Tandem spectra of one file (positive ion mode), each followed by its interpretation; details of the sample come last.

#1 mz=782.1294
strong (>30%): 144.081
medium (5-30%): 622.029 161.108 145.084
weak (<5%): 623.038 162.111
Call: By mass alone: 161.108 C10H13N2+, 144.081 C10H10N+. RT 76 s.

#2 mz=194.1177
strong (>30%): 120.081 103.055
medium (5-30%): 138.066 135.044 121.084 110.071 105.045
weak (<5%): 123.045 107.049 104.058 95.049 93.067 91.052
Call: [M+H]+ of C11H15NO2; best candidate, uncertain: Ethyl L-phenylalanate, CCOC(=O)C(N)Cc1ccccc1. (p = 0.62). RT 187 s.
Peak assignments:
  m/z 103.055 C8H7+ loss of C3H9NO2
  m/z 107.049 C7H7O+ loss of C4H9NO
  m/z 120.081 C8H10N+ loss of C3H6O2
  m/z 135.044 C8H7O2+ loss of C3H9N
Candidates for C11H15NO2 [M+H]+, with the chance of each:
  Ethyl L-phenylalanate, CCOC(=O)C(N)Cc1ccccc1 (0.62)
  not listed (0.38)

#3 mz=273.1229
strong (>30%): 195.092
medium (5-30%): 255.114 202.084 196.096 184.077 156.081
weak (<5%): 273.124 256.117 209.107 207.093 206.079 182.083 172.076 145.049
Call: [M+H]+ of C15H16N2O3; best candidate, uncertain: 4-(9H-Pyrido[3,4-b]indol-1-yl)-1,2,4-butanetriol, OCC(O)CC(O)c1nccc2c1[nH]c1ccccc12. Class: Harmala alkaloids. (p = 0.53). RT 189 s.
Peak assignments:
  m/z 156.081 C11H10N+
  m/z 184.077 C12H10NO+ loss of C3H7NO2
  m/z 195.092 C13H11N2+ loss of C2H6O3
  m/z 255.114 C15H15N2O2+ loss of H2O
  m/z 273.124 precursor
Candidates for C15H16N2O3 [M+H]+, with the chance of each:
  4-(9H-Pyrido[3,4-b]indol-1-yl)-1,2,4-butanetriol, OCC(O)CC(O)c1nccc2c1[nH]c1ccccc12 (0.53)
  Cc1cnc(C(O)C(O)CO)c2[nH]c3ccccc3c12 (in silico) (0.03)
  not listed (0.44)

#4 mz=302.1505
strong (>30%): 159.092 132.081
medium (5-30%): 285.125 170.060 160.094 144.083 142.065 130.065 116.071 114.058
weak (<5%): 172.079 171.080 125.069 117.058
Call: [M+H]+ of C16H19N3O3; probably trp-pro, NC(Cc1c[nH]c2ccccc12)C(=O)N1CCCC1C(=O)O or a near isomer. Class: Carboxylic acids and derivatives. (p = 0.85). RT 195 s.
Peak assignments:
  m/z 116.071 C5H10NO2+
  m/z 130.065 C9H8N+
  m/z 132.081 C9H10N+
  m/z 142.065 C10H8N+
  m/z 159.092 C10H11N2+
  m/z 170.060 C11H8NO+
  m/z 171.080 C12H11O+
  m/z 285.125 C16H17N2O3+ loss of NH3
Candidates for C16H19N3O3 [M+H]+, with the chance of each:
  trp-pro, NC(Cc1c[nH]c2ccccc12)C(=O)N1CCCC1C(=O)O (0.85)
  not listed (0.15)

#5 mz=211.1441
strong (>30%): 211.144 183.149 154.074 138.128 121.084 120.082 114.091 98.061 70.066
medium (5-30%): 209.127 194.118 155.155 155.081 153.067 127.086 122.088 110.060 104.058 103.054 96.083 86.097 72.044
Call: The ion is C11H19N2O2+. Class: Carboxylic acids and derivatives. (p = 0.98). RT 202 s.
Peak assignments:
  m/z 70.066 C4H8N+
  m/z 72.044 C3H6NO+
  m/z 86.097 C5H12N+
  m/z 98.061 C5H8NO+
  m/z 103.054 C8H7+
  m/z 110.060 C6H8NO+
  m/z 114.091 C6H12NO+ loss of C5H7NO
  m/z 120.082 C8H10N+ loss of C3H9NO2
  m/z 138.128 C9H16N+ loss of C2H3NO2
  m/z 153.067 C7H9N2O2+ loss of C4H10
  m/z 154.074 C7H10N2O2+•
  m/z 155.155 C9H19N2+ loss of C2O2
  m/z 194.118 C11H16NO2+ loss of NH3
  m/z 211.144 precursor

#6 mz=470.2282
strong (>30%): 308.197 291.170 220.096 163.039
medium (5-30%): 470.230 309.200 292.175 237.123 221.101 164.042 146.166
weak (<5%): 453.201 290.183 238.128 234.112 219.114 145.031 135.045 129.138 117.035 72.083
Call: The ion is C25H32N3O6+. (p = 1.00). RT 207 s.
Peak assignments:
  m/z 129.138 C7H17N2+
  m/z 135.045 C8H7O2+
  m/z 146.166 C7H20N3+
  m/z 163.039 C9H7O3+
  m/z 234.112 C13H16NO3+
  m/z 237.123 C12H17N2O3+
  m/z 291.170 C16H23N2O3+
  m/z 308.197 C16H26N3O3+
  m/z 470.230 precursor

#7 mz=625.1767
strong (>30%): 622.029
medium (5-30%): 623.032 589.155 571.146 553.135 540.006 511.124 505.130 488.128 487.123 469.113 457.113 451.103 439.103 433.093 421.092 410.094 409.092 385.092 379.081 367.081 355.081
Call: The ion is C28H33O16+. Much of the strong signal is not assigned to this ion. RT 209 s.

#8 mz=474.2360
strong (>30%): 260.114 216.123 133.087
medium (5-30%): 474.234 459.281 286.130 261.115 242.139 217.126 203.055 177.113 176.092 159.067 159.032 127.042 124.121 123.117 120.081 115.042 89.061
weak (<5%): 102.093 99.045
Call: Best ion formula, uncertain: C22H36NO10+. (p = 0.50). RT 216 s.
Peak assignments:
  m/z 120.081 C8H10N+
  m/z 123.117 C9H15+
  m/z 133.087 C6H13O3+
  m/z 176.092 C7H14NO4+
  m/z 177.113 C8H17O4+
  m/z 203.055 C8H11O6+
  m/z 216.123 C10H18NO4+
  m/z 242.139 C12H20NO4+
  m/z 260.114 C11H18NO6+
  m/z 286.130 C13H20NO6+
  m/z 474.234 precursor

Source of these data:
Source given for the study: food metagenome
Instrument: maXis
Method: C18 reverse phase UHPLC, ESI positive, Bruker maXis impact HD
Material: Noodle_soup_with_vegetables_Asian_style
Extract: ethanol-water (9:1)
Food category: food_source_plant
Setting: liquid
Study: GFOP - Food - Beverage - Data set 1
Keywords: GFOP, Food, Beverage, FoodOmics, untargeted metabolomics
Repository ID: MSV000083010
